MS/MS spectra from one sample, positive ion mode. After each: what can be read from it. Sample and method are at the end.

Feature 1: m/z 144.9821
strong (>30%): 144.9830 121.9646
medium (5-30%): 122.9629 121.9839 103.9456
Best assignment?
Best ion formula, uncertain: C2H7ClO3P+. Much of the strong signal is not assigned to this ion. It comes off at 568 s.

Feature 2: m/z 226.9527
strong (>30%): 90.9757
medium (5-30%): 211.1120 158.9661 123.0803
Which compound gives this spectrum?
Likely salt cluster ion: C3HO4F3Na3+. A better scan would help confirm this. Confidence 0.95. It comes off at 592 s.

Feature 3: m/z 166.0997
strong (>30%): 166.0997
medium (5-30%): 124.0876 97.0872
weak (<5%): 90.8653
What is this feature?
C8H12N3O+; most likely C8H11N3O as [M+H]+. No structure assigned. A better scan would help confirm this. Confidence 0.81. It comes off at 581 s.
Assigned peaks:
  124.0876 C6H10N3+ (loss of C2H2O)

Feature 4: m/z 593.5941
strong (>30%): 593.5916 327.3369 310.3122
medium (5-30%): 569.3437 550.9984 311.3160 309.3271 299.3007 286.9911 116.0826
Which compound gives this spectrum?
Best ion formula, uncertain: C38H77N2O2+. Confidence 0.51. It comes off at 567 s.
Assigned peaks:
  309.3271 C20H41N2+
  310.3122 C20H40NO+
  327.3369 C20H43N2O+
  593.5916 precursor
Ranked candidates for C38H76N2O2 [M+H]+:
  CCCCCCCCCCCCCCCCCC(=O)NCCNC(=O)CCCCCCCCCCCCCCCCC 0.44
  other 0.56

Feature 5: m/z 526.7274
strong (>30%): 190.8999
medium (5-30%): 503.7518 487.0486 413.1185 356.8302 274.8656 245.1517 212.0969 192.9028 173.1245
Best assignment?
Reads as inorganic or metal-containing ion. A better scan would help confirm this. Confidence 0.74. It comes off at 553 s.

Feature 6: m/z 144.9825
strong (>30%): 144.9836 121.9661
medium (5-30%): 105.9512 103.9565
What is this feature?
Best ion formula, uncertain: C5H2N2NaS+. A better scan would help confirm this. Much of the strong signal is not assigned to this ion. It comes off at 567 s.

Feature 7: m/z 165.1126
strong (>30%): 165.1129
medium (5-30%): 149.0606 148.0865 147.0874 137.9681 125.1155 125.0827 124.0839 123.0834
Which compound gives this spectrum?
Composition C8H13N4+; not identified further. A better scan would help confirm this. It comes off at 596 s.

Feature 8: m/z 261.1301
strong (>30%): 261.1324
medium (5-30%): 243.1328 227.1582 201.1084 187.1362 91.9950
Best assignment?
Best ion formula, uncertain: C10H22NaO6+. This ion alone may not settle the call. It comes off at 553 s.

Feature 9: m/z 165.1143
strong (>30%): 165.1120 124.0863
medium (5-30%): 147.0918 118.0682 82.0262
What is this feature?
Composition C8H13N4+; not identified further. A better scan would help confirm this. Confidence 0.95. It comes off at 595 s.
Assigned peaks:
  124.0863 C6H10N3+ (loss of C2H3N)
  165.1120 precursor

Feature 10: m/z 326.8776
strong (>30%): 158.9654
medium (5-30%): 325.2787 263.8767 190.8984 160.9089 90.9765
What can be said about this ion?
Likely salt cluster ion: C2H4O4Cl2F3Na3K+. A better scan would help confirm this. Confidence 0.95. It comes off at 592 s.

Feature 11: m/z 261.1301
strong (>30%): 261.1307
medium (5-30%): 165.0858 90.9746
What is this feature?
Best ion formula, uncertain: C10H22NaO6+. This ion alone may not settle the call. It comes off at 576 s.

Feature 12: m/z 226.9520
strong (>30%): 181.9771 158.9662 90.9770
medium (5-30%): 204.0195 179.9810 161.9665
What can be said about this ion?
Reads as inorganic or metal-containing ion. Confidence 0.80. It comes off at 591 s.

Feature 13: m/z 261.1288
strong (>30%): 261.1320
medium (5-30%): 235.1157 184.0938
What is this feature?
Best ion formula, uncertain: C10H22NaO6+. This ion alone may not settle the call. It comes off at 552 s.

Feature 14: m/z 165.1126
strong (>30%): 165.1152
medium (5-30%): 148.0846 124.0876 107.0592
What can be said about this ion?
Best ion formula, uncertain: C8H13N4+. Confidence 0.89. It comes off at 579 s.
Assigned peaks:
  107.0592 C6H7N2+ (loss of C2H6N2)
  124.0876 C6H10N3+ (loss of C2H3N)
  165.1152 precursor

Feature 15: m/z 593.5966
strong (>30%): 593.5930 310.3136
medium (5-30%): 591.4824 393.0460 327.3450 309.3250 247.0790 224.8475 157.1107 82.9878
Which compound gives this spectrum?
Tentatively CCCCCCCCCCCCCCCCCC(=O)NCCNC(=O)CCCCCCCCCCCCCCCCC or a related isomer (C38H76N2O2, [M+H]+). It comes off at 570 s.

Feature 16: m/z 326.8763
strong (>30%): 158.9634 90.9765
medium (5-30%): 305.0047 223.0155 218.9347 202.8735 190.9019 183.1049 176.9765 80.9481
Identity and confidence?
Reads as inorganic or metal-containing ion. A better scan would help confirm this. Confidence 0.72. It comes off at 585 s.

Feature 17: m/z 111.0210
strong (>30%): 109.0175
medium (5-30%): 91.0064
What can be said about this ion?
Best ion formula, uncertain: C2H8O3P+. A better scan would help confirm this. It comes off at 550 s.

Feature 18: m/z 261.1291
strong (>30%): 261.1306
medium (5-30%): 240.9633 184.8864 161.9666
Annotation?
Best ion formula, uncertain: C10H22NaO6+. This ion alone may not settle the call. It comes off at 583 s.

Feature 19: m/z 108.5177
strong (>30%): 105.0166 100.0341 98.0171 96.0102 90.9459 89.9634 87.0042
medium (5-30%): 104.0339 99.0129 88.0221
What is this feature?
Not annotated. It comes off at 601 s.

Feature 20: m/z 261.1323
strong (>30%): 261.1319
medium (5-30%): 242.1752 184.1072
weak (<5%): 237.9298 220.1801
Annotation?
Composition C10H22NaO6+; not identified further. This ion alone may not settle the call. It comes off at 558 s.

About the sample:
Organism or sample type: Homo sapiens
Instrument: maXis
Material: facial skin swab
Method: C18 reverse phase, ESI positive, maXis
Extract: ethanol-water 1:1
Clinical group: healthy
Study: Shiseido skin samples
Keywords: skin, beauty products
Accession: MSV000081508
